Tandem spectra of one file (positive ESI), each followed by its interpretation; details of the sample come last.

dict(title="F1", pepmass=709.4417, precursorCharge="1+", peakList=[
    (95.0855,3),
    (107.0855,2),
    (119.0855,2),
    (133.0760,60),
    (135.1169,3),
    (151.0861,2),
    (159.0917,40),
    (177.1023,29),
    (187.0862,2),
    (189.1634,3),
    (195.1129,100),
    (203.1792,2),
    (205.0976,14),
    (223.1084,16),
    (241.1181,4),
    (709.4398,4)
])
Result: Fragments with one fitting formula: 159.0917 C10H11N2+, 133.0760 C8H9N2+. Possible markers: 159.0917 (tryptophan immonium). Ranked ion formulas (unconfirmed): C41H61N2O8+, score 0.15. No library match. Retention time: 356 s.

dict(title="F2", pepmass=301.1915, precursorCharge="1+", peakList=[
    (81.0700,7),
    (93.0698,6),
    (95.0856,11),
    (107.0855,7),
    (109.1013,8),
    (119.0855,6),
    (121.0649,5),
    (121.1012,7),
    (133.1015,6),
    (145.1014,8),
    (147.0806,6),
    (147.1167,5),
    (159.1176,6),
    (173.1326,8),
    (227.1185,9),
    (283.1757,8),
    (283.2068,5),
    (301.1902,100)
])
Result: Fragments with one fitting formula: 121.0649 C8H9O+, 119.0855 C9H11+, 109.1013 C8H13+, 107.0855 C8H11+, 95.0856 C7H11+, 93.0698 C7H9+, 81.0700 C6H9+. No confident formula. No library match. Retention time: 357 s.

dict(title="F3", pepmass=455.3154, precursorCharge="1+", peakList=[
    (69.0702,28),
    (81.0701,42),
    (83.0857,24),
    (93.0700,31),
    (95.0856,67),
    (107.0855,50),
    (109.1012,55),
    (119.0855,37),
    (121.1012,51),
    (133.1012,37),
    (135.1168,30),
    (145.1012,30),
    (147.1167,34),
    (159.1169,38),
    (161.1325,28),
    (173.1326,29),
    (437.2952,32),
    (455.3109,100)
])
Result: Ranked ion formulas (unconfirmed): C29H43O4+, score 0.88. Assuming C29H43O4+: assigned ions: 119.0855 C9H11+, 109.1012 C8H13+, 107.0855 C8H11+, 95.0856 C7H11+, 93.0700 C7H9+, 83.0857 C6H11+, 81.0701 C6H9+, 69.0702 C5H9+. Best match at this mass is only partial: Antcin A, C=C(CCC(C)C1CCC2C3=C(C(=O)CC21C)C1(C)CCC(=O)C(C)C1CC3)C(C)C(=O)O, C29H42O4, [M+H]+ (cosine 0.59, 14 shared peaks). Retention time: 374 s.

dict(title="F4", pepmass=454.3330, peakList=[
    (81.0701,26,"C6H9+"),
    (95.0855,44,"C7H11+"),
    (107.0855,39,"C8H11+"),
    (109.1013,34,"C8H13+"),
    (119.0856,27,"C9H11+"),
    (121.1012,37),
    (133.1012,26),
    (145.1011,26),
    (161.1326,32),
    (173.1326,32),
    (187.1482,42,"C14H19+"),
    (199.1481,34,"C15H19+"),
    (205.1588,25,"C14H21O+"),
    (231.1745,33,"C16H23O+"),
    (313.2738,100,"C19H37O3+ (C10H7N lost)"),
    (391.2996,50,"C28H39O+ (CH5NO2 lost)"),
    (409.3102,86,"C28H41O2+ (CH3NO lost)"),
    (454.3308,47,"precursor")
])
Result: Tentative composition C29H44NO3+. Retention time: 372 s.

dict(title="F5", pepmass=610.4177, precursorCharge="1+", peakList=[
    (69.0703,10,"C5H9+"),
    (81.0701,13,"C6H9+"),
    (86.0965,24,"C5H12N+"),
    (93.0698,9,"C7H9+"),
    (95.0490,8,"C6H7O+"),
    (95.0858,9,"C7H11+"),
    (100.1121,100,"C6H14N+"),
    (107.0855,8,"C8H11+"),
    (111.0803,9,"C7H11O+"),
    (128.1070,12,"C7H14NO+"),
    (143.0824,8,"C6H11N2O2+"),
    (156.1019,15,"C8H14NO2+"),
    (211.1451,8,"C11H19N2O2+"),
    (271.2008,14),
    (288.1914,16,"C13H26N3O4+"),
    (342.2400,31),
    (469.3400,11),
    (497.3333,16,"C25H45N4O6+ (C6H11NO lost)")
])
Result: Tentative composition C31H56N5O7+. Retention time: 358 s.

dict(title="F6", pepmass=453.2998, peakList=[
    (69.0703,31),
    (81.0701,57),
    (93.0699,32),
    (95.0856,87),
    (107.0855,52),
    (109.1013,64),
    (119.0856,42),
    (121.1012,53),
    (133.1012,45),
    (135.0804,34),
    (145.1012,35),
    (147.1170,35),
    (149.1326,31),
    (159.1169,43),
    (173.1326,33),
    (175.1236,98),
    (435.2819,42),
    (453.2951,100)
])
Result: Fragments with one fitting formula: 149.1326 C11H17+, 135.0804 C9H11O+, 119.0856 C9H11+, 109.1013 C8H13+, 107.0855 C8H11+, 95.0856 C7H11+, 93.0699 C7H9+, 81.0701 C6H9+, 69.0703 C5H9+. No confident formula. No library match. Retention time: 374 s.

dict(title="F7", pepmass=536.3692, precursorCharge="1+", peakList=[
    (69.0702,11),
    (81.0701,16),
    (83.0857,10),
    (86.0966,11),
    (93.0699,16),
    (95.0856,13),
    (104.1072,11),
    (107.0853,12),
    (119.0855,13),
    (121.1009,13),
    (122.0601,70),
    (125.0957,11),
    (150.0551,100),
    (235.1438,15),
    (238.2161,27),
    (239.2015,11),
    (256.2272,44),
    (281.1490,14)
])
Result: Fragments with one fitting formula: 125.0957 C8H13O+, 122.0601 C7H8NO+, 119.0855 C9H11+, 107.0853 C8H11+, 104.1072 C5H14NO+, 95.0856 C7H11+, 93.0699 C7H9+, 86.0966 C5H12N+, 83.0857 C6H11+, 81.0701 C6H9+, 69.0702 C5H9+. No confident formula. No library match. Retention time: 357 s.

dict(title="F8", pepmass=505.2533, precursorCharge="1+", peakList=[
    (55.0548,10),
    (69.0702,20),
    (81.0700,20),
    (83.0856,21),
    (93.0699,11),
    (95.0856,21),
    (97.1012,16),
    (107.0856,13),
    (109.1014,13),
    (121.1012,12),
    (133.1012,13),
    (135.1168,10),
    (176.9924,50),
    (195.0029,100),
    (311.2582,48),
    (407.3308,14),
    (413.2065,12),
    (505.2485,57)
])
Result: Fragments with one fitting formula: 109.1014 C8H13+, 107.0856 C8H11+, 97.1012 C7H13+, 95.0856 C7H11+, 93.0699 C7H9+, 83.0856 C6H11+, 81.0700 C6H9+, 69.0702 C5H9+. Ranked ion formulas (unconfirmed): C22H43NaO9P+, score 0.46. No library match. Retention time: 368 s.

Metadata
Source given for the study: environmental samples
Instrument: Q Exactive
Method: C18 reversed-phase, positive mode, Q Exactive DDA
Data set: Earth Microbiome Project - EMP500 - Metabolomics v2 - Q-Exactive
